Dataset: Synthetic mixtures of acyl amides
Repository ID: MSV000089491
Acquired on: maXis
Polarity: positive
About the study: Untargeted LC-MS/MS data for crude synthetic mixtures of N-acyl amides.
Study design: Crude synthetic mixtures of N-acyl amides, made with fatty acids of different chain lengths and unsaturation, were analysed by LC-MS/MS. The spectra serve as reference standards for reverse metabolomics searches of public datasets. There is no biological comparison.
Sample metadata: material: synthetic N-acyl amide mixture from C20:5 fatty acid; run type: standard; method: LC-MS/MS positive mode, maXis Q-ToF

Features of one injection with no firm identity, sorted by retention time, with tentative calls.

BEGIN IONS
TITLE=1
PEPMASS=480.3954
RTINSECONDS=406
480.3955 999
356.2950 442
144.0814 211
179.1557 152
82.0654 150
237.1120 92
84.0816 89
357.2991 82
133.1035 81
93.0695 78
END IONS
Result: Fragments with one fitting formula: 144.0814 C10H10N+, 93.0695 C7H9+, 84.0816 C5H10N+, 82.0654 C5H8N+.

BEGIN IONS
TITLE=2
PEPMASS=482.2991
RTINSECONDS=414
482.2990 999 C26H41N3NaO4+ (precursor)
465.2709 308
198.0853 302 C6H13N3NaO3+
152.0799 253 C5H11N3NaO+
153.0634 90 C5H10N2NaO2+
466.2723 78
439.2946 49 C25H40N2NaO3+
181.0593 48 C6H10N2NaO3+
138.0514 42
199.0842 41 C10H12N2NaO+
END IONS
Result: C26H41N3NaO4+; most likely C26H41N3O4 as [M+Na]+. No structure assigned.

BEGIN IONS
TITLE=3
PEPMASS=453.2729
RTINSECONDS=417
453.2746 999
169.0583 215 C5H10N2NaO3+
151.0488 143 C5H8N2NaO2+
152.0328 100 C5H7NNaO3+
144.0814 81 C10H10N+
436.2480 69 C25H35NNaO4+
123.0544 35
306.2230 26 C22H28N+
121.0645 21 C8H9O+
408.2527 20 C24H35NNaO3+
END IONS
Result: C25H38N2NaO4+; most likely C25H38N2O4 as [M+Na]+. No structure assigned.

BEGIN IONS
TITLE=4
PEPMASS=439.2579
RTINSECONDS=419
155.0432 999 C4H8N2NaO3+
439.2569 972 C24H36N2NaO4+ (precursor)
422.2320 267 C24H33NNaO4+
144.0832 100
350.2467 80 C22H33NNaO+
423.2330 74
138.0180 71 C6H4NO3+
156.0458 64
117.0698 62 C9H9+
145.0995 60
END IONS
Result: Best ion formula, uncertain: C24H36N2NaO4+.

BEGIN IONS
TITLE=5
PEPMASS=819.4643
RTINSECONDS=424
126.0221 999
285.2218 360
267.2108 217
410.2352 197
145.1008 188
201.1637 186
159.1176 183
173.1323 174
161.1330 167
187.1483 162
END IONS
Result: Fragments with one fitting formula: 173.1323 C13H17+, 161.1330 C12H17+, 159.1176 C12H15+, 145.1008 C11H13+.

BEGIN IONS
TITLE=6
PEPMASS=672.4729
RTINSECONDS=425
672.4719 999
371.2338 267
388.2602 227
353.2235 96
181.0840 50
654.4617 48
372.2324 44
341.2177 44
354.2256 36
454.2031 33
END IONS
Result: Neutral losses: H2O to 654.4617.

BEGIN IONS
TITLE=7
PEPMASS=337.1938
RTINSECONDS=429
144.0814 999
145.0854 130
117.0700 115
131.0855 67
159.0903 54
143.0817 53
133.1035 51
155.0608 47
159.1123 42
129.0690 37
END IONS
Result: Fragments with one fitting formula: 144.0814 C10H10N+, 143.0817 C6H11N2O2+, 131.0855 C10H11+, 117.0700 C9H9+.

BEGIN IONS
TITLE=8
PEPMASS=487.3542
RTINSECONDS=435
356.2950 999 C24H38NO+
203.1392 283 C9H19N2O3+
186.1128 266 C9H16NO3+
357.2982 254
188.0715 198 C11H10NO2+
168.1016 171 C9H14NO2+
185.1303 103
159.0910 85
146.0612 77 C9H8NO+
131.0852 66 C10H11+
END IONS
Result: Best ion formula, uncertain: C29H47N2O4+.

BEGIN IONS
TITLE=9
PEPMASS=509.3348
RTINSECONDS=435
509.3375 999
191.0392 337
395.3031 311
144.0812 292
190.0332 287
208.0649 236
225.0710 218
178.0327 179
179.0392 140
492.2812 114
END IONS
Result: Best ion formula, uncertain: C29H46N2NaO4+. This ion alone may not settle the call.

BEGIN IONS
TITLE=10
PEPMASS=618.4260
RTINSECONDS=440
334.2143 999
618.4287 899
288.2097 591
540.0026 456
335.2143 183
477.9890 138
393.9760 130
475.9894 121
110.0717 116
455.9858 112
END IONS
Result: Fragments with one fitting formula: 110.0717 C5H8N3+.

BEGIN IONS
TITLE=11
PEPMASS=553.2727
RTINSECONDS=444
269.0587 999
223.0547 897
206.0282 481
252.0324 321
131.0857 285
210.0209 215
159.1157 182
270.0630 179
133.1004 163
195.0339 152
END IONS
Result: Fragments with one fitting formula: 131.0857 C10H11+.

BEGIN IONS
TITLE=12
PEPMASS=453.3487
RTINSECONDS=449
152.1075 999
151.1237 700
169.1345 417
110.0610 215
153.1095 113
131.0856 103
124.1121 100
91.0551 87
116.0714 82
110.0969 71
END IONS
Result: Ranked ion formulas (unconfirmed): C29H45N2O2+, score 0.59. If right, neutral C29H44N2O2, [M+H]+. Assuming C29H45N2O2+: fragment formulas: 169.1345 C9H17N2O+, 152.1075 C9H14NO+, 151.1237 C9H15N2+, 131.0856 C10H11+, 124.1121 C8H14N+, 116.0714 C5H10NO2+, 110.0969 C7H12N+, 110.0610 C6H8NO+, 91.0551 C7H7+.

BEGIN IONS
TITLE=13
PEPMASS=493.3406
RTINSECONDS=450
493.3406 999 C29H46N2NaO3+ (precursor)
475.3300 355 C29H44N2NaO2+
144.0800 185
476.3362 183 C29H45N2NaO2+•
458.2661 113
121.0645 95 C8H9O+
459.2686 57
295.1480 45
432.2456 39
131.0832 36
END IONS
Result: Best ion formula, uncertain: C29H46N2NaO3+.

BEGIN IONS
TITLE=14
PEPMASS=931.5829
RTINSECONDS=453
182.0815 999 C9H12NO3+
136.0760 547 C8H10NO+
165.0553 453 C9H9O3+
466.2959 199 C29H40NO4+
285.2219 178 C20H29O+
201.1644 125 C15H21+
267.2112 104 C20H27+
183.0849 86
467.3007 63
187.1496 61
END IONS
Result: A weak lead: FA 20:5 amide of tyrosine, C29H39NO4, [2M+H]+. This ion alone may not settle the call.

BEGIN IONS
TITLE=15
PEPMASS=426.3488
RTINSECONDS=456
125.1077 999 C7H13N2+
356.2958 308 C24H38NO+
426.3491 222 C27H44N3O+ (precursor)
357.2990 89
126.1105 88
145.1013 62 C11H13+
131.0857 45 C10H11+
93.0693 44 C7H9+
119.0863 41 C9H11+
107.0859 35
END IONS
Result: Best ion formula, uncertain: C27H44N3O+.

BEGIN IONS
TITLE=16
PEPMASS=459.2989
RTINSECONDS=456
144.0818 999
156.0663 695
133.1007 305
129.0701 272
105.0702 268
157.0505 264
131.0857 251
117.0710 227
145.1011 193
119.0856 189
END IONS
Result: Fragments with one fitting formula: 156.0663 C7H10NO3+, 145.1011 C11H13+, 144.0818 C10H10N+, 133.1007 C10H13+, 131.0857 C10H11+, 129.0701 C10H9+, 119.0856 C9H11+, 105.0702 C8H9+.

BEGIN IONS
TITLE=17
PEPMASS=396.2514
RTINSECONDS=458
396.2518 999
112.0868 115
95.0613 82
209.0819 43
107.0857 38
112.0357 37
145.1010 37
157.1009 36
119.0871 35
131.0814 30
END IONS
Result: The ion is C23H35NNaO3+. This ion alone may not settle the call.

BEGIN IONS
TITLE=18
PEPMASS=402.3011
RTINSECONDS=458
100.0759 999 C5H10NO+
131.0852 139 C10H11+
101.0598 135 C5H9O2+
145.1041 128
129.0701 114 C10H9+
119.0862 96 C9H11+
95.0588 94
79.0559 91
123.0425 86
93.0690 86
END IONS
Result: C25H40NO3+; most likely C25H39NO3 as [M+H]+. No structure assigned.

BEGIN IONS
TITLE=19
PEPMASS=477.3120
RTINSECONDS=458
158.0605 999 C10H8NO+
144.0811 706 C10H10N+
130.0647 284 C9H8N+
146.0607 225 C9H8NO+
159.0631 168
440.3087 146
131.0868 135 C10H11+
121.0634 124
418.2346 118
475.3348 100
END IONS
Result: Best ion formula, uncertain: C30H41N2O3+.

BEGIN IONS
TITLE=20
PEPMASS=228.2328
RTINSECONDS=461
228.2334 999 C14H30NO+ (precursor)
88.0768 198 C4H10NO+
102.0915 168 C5H12NO+
116.1058 53
111.0770 51
END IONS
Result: C14H30NO+; most likely C14H29NO as [M+H]+. No structure assigned. Class: Fatty Acyls. This scan alone may not settle the call.
Candidates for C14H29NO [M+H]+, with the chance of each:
Tetradecanamide, CCCCCCCCCCCCCC(N)=O, p=0.30
NN-Dimethyllauramide, CCCCCCCCCCCC(=O)N(C)C, p=0.08
something else, p=0.62

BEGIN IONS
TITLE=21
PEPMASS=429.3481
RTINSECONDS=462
128.1074 999 C7H14NO+
145.1338 445 C7H17N2O+
356.2966 190 C24H38NO+
129.1119 75
131.0869 50
119.0855 47 C9H11+
357.3015 46
91.0544 43 C7H7+
133.1013 43 C10H13+
145.1027 41
END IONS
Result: Best ion formula, uncertain: C27H45N2O2+.

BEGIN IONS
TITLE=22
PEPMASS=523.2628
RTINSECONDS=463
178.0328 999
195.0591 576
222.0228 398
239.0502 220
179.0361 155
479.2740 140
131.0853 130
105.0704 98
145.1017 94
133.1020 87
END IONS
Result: Neutral losses: CO2 to 479.2740. Fragments with one fitting formula: 145.1017 C11H13+, 133.1020 C10H13+, 131.0853 C10H11+, 105.0704 C8H9+.

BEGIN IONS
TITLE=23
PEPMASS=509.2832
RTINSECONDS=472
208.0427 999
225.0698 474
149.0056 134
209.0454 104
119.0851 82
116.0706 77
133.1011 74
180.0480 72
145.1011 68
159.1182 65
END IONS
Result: Fragments with one fitting formula: 145.1011 C11H13+, 133.1011 C10H13+, 119.0851 C9H11+, 116.0706 C5H10NO2+.

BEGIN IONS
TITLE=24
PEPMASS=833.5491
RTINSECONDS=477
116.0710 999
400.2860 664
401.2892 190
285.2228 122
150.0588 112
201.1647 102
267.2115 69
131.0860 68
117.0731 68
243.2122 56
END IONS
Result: Fragments with one fitting formula: 131.0860 C10H11+, 116.0710 C5H10NO2+.

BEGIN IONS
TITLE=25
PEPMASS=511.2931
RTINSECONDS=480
511.2947 999 C31H40N2NaO3+ (precursor)
227.0803 132 C11H12N2NaO2+
181.0750 68 C10H10N2Na+
325.2148 42 C20H30NaO2+
210.0533 42 C11H9NNaO2+
116.0709 31 C5H10NO2+
182.0586 26 C10H9NNaO+
121.0664 16
144.0790 15 C8H11NNa+
117.0703 13 C9H9+
END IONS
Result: A weak lead: FA 20:5 amide of tryptophan, C31H40N2O3, [M+Na]+. This ion alone may not settle the call.

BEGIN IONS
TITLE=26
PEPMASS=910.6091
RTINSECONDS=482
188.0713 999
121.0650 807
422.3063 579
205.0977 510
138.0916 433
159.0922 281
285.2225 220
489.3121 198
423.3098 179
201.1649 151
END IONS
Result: Fragments with one fitting formula: 159.0922 C10H11N2+, 138.0916 C8H12NO+, 121.0650 C8H9O+.

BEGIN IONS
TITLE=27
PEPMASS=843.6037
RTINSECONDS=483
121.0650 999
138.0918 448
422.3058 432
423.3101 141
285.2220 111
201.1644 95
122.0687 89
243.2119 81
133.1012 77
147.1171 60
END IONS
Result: Fragments with one fitting formula: 147.1171 C11H15+, 138.0918 C8H12NO+, 133.1012 C10H13+, 121.0650 C8H9O+.

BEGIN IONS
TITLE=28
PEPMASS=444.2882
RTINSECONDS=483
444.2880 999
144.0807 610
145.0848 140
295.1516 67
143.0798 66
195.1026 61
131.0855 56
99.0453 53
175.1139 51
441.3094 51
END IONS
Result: Fragments with one fitting formula: 144.0807 C10H10N+, 131.0855 C10H11+.

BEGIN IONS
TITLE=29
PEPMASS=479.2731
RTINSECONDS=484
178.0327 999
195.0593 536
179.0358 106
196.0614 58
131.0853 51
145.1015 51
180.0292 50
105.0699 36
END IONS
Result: Fragments with one fitting formula: 145.1015 C11H13+, 131.0853 C10H11+.

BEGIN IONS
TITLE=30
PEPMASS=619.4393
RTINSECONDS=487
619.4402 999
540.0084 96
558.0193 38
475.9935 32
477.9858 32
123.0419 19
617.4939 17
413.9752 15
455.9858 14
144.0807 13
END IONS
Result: Fragments with one fitting formula: 144.0807 C10H10N+.
